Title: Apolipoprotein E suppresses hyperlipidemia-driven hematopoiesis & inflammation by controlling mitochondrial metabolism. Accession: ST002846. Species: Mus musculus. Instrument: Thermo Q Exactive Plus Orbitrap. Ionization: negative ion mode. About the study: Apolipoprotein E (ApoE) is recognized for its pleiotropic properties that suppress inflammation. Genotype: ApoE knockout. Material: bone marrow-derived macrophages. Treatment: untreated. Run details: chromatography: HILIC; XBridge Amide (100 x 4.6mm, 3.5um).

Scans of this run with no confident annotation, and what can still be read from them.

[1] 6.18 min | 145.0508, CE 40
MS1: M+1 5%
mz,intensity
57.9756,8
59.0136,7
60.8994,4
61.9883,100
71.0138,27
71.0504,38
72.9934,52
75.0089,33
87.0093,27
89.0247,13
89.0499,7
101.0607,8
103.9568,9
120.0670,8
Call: Ion formula C6H9O4-; adduct and structure open.
Assigned peaks: 59.0136 C2H3O2- loss of C4H6O2 | 71.0138 C3H3O2- loss of C3H6O2 | 71.0504 C4H7O- loss of C2H2O3 | 72.9934 C2HO3- loss of C4H8O | 75.0089 C2H3O3- loss of C4H6O | 87.0093 C3H3O3- loss of C3H6O | 89.0247 C3H5O3- loss of C3H4O | 101.0607 C5H9O2- loss of CO2

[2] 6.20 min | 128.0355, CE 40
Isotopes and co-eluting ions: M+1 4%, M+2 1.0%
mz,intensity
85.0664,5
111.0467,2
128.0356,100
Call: Ion formula C5H6NO3-; adduct and structure open. A better scan would help confirm this.

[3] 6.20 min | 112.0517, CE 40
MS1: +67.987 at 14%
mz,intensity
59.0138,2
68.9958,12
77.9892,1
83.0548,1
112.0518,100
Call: Ion formula C4H6N3O-; adduct and structure open.

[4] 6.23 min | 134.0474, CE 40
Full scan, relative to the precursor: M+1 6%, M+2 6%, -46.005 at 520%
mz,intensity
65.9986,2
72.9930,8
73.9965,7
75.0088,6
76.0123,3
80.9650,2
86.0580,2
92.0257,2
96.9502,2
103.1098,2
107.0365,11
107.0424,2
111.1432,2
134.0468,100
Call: Ion formula C5H4N5-; adduct and structure open.

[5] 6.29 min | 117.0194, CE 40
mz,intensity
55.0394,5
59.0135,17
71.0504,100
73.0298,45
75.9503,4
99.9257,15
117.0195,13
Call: Ion formula C4H5O4-; adduct and structure open. The spectrum may be mixed.

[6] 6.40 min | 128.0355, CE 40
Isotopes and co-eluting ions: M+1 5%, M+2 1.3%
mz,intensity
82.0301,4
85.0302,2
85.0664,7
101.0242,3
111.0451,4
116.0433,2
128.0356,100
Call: Best ion formula, uncertain: C5H6NO3-.

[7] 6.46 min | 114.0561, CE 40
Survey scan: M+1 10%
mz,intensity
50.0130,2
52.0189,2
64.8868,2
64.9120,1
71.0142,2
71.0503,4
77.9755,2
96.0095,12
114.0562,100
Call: C5H8NO2-; most likely C5H9NO2 as [M-H]-. No structure assigned.

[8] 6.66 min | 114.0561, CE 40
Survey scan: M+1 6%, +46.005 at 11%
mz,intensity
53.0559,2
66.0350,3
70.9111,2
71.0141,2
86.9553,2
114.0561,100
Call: C5H8NO2-; most likely C5H9NO2 as [M-H]-. No structure assigned.

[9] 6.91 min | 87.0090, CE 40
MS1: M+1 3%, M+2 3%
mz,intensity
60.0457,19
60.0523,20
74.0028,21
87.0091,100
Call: Best ion formula, uncertain: C3H3O3-.

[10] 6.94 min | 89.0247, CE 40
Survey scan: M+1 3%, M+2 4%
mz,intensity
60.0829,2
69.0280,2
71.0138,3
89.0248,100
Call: Best ion formula, uncertain: C3H5O3-.

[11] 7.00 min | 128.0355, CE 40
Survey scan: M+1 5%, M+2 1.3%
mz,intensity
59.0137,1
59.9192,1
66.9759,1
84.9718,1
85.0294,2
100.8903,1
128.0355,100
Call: Ion formula C5H6NO3-; adduct and structure open.

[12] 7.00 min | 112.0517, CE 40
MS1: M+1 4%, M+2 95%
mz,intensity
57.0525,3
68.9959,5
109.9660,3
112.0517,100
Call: Ion formula C4H6N3O-; adduct and structure open.

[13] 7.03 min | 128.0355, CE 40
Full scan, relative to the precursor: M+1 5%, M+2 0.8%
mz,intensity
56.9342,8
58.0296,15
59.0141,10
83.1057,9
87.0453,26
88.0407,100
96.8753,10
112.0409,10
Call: Best ion formula, uncertain: C5H6NO3-.
Assigned peaks: 58.0296 C2H4NO- loss of C3H2O2 | 59.0141 C2H3O2- loss of C3H3NO

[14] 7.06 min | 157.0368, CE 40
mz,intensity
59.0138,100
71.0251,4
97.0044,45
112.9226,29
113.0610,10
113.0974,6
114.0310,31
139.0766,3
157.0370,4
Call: [M-H]- of C4H6N4O3; best candidate, uncertain: Allantoin, NC(=O)NC1N=C(O)N=C1O. The spectrum may be mixed.
Assigned peaks: 59.0138 C2H3O2- loss of C2H2N4O | 97.0044 C3HN2O2- loss of CH4N2O | 114.0310 C3H4N3O2- loss of HNCO | 157.0370 precursor
Structure candidates for C4H6N4O3 [M-H]-, most likely first: Allantoin, NC(=O)NC1N=C(O)N=C1O 69% | 6-amino-5-nitroso-1,3-diazinane-2,4-dione, NC1NC(=O)NC(=O)C1N=O 9% | (5-hydroxy-2-oxo-1H-imidazol-3-yl)urea, NC(=O)Nn1cc(O)[nH]c1=O 4% | other 18%

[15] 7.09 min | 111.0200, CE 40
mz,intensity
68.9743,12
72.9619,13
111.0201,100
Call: Ion formula C4H3N2O2-; adduct and structure open. A better scan would help confirm this. The spectrum may be mixed.

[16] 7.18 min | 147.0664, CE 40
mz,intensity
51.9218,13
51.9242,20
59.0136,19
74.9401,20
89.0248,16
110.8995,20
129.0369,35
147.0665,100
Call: Ion formula C6H11O4-; adduct and structure open. The spectrum may be mixed.

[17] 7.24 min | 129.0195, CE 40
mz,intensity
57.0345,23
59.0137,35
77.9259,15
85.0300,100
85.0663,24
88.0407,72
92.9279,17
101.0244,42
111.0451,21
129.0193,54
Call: C5H5O4-; most likely C5H6O4 as [M-H]-. No structure assigned. A better scan would help confirm this. The spectrum may be mixed.
Assigned peaks: 57.0345 C3H5O- loss of C2O3 | 59.0137 C2H3O2- loss of C3H2O2 | 85.0300 C4H5O2- loss of CO2 | 101.0244 C4H5O3- loss of CO | 129.0193 precursor
Structure candidates for C5H6O4 [M-H]-, most likely first: O=C1CCC(C(=O)O)O1 6% | Itaconic acid, C=C(CC(=O)O)C(=O)O 5% | other 89%

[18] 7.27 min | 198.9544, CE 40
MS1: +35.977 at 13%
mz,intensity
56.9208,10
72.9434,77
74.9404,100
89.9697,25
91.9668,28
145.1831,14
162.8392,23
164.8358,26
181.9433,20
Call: Likely inorganic or metal-containing ion.

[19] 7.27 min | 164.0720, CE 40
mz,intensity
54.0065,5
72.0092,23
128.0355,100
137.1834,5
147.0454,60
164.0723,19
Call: Ion formula C9H10NO2-; adduct and structure open. A better scan would help confirm this. The spectrum may be mixed.

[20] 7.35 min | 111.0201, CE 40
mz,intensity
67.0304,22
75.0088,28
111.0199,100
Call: Ion formula C4H3N2O2-; adduct and structure open. The spectrum may be mixed.

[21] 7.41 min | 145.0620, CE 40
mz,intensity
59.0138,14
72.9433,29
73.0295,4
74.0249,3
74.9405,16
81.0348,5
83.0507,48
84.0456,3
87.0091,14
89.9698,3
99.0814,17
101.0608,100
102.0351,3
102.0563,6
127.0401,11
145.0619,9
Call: C5H9N2O3-; most likely C5H10N2O3 as [M-H]-. No structure assigned. The spectrum may be mixed.

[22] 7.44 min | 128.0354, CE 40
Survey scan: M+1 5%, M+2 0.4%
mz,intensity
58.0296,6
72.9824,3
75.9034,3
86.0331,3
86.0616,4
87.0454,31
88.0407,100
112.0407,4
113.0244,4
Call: Best ion formula, uncertain: C5H6NO3-.
Assigned peaks: 58.0296 C2H4NO- loss of C3H2O2
